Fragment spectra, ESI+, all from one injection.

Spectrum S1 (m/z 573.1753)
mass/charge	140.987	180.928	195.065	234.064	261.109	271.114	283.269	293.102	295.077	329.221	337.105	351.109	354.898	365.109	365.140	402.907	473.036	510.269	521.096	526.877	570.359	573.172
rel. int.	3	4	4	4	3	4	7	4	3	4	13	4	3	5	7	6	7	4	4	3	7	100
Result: The ion is C30H30NaO10+. This ion alone may not settle the call. Retention 4.5 min.

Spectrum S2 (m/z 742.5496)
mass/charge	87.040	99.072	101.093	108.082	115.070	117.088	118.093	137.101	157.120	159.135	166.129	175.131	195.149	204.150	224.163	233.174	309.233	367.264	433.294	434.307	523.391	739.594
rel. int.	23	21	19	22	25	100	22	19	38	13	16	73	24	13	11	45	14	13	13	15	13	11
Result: Fragments with one fitting formula: 108.082 C7H10N+. Retention 6.9 min.

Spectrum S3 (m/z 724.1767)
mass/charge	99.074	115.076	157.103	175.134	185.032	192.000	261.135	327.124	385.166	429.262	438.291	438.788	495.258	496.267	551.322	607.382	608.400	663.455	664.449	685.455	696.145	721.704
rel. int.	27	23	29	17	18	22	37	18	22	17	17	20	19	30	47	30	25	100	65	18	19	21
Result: Losses from the precursor: C2H4 to 696.145. Fragments with one fitting formula: 115.076 C6H11O2+. Retention 7.2 min.

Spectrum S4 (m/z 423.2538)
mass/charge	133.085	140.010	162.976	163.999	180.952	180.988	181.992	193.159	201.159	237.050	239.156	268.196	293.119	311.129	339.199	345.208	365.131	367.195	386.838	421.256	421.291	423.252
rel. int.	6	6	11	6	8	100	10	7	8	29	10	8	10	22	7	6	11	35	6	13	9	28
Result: Tentative composition C20H40O7P+. This scan alone may not settle the call. Retention 4.9 min.
Assigned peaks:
423.252: precursor
237.050: C8H14O6P+
193.159: C13H21O+
180.988: C4H6O6P+
133.085: C6H13O3+
Structure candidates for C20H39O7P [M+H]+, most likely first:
dibutyl 2-dibutoxyphosphorylbutanedioate, CCCCOC(=O)CC(C(=O)OCCCC)P(=O)(OCCCC)OCCCC 0.25
(1,4-dioctoxy-1,4-dioxobutan-2-yl)phosphonic acid, CCCCCCCCOC(=O)CC(C(=O)OCCCCCCCC)P(=O)(O)O 0.07
something else 0.68

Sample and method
Source: Homo sapiens
Acquired on: maXis
This injection: material: skin; clinical group: healthy
Study: DrugMetabolism
